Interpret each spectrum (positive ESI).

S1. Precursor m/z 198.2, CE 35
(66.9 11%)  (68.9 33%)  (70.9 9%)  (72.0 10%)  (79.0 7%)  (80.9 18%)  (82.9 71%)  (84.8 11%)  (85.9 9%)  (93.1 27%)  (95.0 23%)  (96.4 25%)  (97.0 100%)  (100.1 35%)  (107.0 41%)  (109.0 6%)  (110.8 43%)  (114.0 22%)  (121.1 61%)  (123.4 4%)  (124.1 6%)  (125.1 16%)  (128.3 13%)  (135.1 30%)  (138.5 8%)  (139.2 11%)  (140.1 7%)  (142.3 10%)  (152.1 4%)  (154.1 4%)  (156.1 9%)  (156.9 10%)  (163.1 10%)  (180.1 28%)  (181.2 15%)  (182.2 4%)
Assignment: Tentative composition C12H24NO+. The call may need more than this one scan. RT = 34.4 min

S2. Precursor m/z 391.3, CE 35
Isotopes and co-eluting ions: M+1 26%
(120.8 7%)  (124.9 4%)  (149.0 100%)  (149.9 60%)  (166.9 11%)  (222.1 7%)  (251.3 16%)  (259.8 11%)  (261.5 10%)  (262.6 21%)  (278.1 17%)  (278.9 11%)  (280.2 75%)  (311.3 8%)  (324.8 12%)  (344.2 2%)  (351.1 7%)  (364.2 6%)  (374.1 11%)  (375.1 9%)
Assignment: Tentative composition C24H39O4+. The call may need more than this one scan. RT = 34.4 min

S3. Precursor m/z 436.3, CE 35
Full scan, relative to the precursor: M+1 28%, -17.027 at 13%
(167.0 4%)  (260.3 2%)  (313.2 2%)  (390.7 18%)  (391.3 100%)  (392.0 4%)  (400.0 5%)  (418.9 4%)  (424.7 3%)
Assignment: Tentative composition C26H46NO4+. The call may need more than this one scan. RT = 34.4 min

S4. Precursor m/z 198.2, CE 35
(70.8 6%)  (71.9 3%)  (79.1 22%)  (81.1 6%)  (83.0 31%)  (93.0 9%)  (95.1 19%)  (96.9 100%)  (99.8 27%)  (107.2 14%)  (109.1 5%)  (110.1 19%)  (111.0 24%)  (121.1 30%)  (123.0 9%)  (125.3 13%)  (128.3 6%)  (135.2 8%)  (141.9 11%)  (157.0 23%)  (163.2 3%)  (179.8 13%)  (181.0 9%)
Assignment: Tentative composition C12H24NO+. The call may need more than this one scan. RT = 34.4 min

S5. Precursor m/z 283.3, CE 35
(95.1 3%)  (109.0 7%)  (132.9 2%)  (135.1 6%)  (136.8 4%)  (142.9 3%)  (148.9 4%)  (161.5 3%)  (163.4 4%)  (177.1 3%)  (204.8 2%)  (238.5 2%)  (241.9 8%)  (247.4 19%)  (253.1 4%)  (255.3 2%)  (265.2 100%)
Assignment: Tentative composition C18H35O2+. The call may need more than this one scan. RT = 34.5 min

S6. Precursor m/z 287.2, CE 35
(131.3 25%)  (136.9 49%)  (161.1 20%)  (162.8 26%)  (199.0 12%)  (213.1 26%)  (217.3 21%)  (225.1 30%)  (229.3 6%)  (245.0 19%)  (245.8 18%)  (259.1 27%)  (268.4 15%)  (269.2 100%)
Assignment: Tentative composition C16H31O4+. A better scan would help confirm this. RT = 34.6 min

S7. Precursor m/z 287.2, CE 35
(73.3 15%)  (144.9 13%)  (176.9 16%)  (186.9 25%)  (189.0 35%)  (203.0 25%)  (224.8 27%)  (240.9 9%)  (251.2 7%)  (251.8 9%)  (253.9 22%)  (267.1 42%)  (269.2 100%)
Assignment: Tentative composition C16H31O4+. A better scan would help confirm this. RT = 34.7 min

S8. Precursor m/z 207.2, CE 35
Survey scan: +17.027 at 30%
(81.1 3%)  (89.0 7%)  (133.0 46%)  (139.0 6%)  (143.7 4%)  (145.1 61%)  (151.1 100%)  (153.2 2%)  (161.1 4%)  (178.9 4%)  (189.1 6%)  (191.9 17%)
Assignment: Tentative composition C10H23O4+. The call may need more than this one scan. RT = 34.7 min

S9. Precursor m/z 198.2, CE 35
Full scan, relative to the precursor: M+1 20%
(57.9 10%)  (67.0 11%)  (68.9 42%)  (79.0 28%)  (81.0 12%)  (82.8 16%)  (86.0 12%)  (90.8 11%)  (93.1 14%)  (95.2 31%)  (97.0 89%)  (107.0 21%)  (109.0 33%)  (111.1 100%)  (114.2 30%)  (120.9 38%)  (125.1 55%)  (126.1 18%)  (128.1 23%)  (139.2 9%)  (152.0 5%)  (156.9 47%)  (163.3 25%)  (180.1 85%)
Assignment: Tentative composition C12H24NO+. The call may need more than this one scan. RT = 34.8 min

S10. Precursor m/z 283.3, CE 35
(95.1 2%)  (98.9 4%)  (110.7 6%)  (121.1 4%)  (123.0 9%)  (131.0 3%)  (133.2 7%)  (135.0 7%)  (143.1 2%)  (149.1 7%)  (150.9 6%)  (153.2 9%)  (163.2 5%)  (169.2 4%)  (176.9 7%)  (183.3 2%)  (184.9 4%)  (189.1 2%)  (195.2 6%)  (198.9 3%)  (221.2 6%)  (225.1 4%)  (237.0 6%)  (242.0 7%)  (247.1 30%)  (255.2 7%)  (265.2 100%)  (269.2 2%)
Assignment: Tentative composition C18H35O2+. The call may need more than this one scan. RT = 35.0 min

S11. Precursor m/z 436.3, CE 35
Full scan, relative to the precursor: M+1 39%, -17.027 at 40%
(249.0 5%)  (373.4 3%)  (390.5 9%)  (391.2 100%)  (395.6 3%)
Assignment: Tentative composition C26H46NO4+. The call may need more than this one scan. RT = 35.2 min

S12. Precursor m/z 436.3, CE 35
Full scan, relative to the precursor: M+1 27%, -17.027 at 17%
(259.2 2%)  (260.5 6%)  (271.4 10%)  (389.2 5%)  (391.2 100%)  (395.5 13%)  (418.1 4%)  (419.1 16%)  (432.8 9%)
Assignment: Tentative composition C26H46NO4+. The call may need more than this one scan. RT = 35.2 min

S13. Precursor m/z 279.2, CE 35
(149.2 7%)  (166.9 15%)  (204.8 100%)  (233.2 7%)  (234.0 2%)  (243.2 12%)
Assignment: Tentative composition C16H23O4+. The call may need more than this one scan. RT = 35.3 min

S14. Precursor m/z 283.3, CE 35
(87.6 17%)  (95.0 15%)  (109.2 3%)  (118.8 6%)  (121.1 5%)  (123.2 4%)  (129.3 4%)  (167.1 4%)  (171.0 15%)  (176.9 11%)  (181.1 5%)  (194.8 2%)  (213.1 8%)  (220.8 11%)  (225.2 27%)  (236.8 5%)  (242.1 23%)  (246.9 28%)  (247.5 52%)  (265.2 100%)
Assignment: Tentative composition C18H35O2+. The call may need more than this one scan. RT = 35.6 min

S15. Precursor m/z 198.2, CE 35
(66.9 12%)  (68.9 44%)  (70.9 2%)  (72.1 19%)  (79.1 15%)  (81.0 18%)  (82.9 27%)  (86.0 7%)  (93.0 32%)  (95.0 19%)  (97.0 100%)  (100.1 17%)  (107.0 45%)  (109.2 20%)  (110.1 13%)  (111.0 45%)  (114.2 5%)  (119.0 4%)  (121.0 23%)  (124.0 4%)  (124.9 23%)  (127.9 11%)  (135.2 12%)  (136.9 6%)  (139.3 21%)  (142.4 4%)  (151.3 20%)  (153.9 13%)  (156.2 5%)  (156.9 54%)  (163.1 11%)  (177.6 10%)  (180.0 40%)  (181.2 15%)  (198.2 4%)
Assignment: Tentative composition C12H24NO+. The call may need more than this one scan. RT = 35.6 min

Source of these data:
MS platform: LTQ-FT (Thermo Fisher Scientific)
This injection: a blank or control run
Project: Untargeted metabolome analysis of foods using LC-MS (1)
